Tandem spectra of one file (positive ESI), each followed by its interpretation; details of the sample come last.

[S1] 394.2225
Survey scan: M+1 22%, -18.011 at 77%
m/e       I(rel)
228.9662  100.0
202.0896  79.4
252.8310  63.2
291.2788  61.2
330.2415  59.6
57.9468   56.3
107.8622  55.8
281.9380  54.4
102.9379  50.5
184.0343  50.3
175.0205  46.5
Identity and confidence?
Ion formula probably C21H32NO6+. A better scan would help confirm this. Much of the strong signal is not assigned to this ion. Retention time: 1112 s. Collision energy 23.

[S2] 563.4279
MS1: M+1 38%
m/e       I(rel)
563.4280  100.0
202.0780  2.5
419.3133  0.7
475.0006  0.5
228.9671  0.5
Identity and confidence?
The ion is C32H60NaO6+. Another ion of the same compound would help confirm this. Retention time: 1114 s. Collision energy 23.

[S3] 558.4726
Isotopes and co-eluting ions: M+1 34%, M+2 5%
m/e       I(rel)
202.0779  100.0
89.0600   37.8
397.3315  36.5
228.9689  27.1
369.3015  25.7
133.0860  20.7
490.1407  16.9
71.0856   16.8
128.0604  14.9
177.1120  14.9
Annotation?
Ion formula probably C32H64NO6+. Retention time: 1113 s. Collision energy 23.

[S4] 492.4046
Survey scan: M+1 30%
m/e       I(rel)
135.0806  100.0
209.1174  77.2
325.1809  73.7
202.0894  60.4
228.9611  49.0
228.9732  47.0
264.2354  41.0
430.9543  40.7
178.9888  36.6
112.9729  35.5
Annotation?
Ion formula probably C30H54NO4+. A better scan would help confirm this. Much of the strong signal is not assigned to this ion. Retention time: 1112 s. Collision energy 23.

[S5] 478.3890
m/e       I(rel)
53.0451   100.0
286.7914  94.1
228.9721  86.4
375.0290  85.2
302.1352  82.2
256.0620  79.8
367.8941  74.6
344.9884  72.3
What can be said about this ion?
Ion formula probably C29H52NO4+. A better scan would help confirm this. Much of the strong signal is not assigned to this ion. The spectrum may be mixed. Retention time: 1111 s. Collision energy 23.

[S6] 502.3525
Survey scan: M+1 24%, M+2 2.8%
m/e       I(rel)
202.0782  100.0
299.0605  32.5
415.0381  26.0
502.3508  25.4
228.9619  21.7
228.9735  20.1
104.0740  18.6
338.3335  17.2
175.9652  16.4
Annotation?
Likely siloxane background ion. Retention time: 1114 s. Collision energy 23.

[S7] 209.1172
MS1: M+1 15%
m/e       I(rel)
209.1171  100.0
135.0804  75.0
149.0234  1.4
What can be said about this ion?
Ion C12H17O3+, likely [M+H]+ of C12H16O3; structure open. Retention time: 1107 s. Collision energy 23.
Annotated peaks: m/z 135.0804 C9H11O+; m/z 209.1171 C12H17O3+ precursor

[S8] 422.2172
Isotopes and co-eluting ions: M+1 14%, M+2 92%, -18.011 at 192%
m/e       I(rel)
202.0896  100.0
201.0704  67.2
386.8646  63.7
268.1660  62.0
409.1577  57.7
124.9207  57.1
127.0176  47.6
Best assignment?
Ion formula probably C22H32NO7+. Another ion of the same compound would help confirm this. Much of the strong signal is not assigned to this ion. Retention time: 1109 s. Collision energy 23.

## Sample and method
Source: Homo sapiens
MS platform: Thermo Orbitrap Exploris 240
Material: cultured fibroblast cells
Time: 72 hours post infection
Strain: HFF-hTERT fibroblasts
Treatment: HCMV infection (TB40/E-GFP)
Sample: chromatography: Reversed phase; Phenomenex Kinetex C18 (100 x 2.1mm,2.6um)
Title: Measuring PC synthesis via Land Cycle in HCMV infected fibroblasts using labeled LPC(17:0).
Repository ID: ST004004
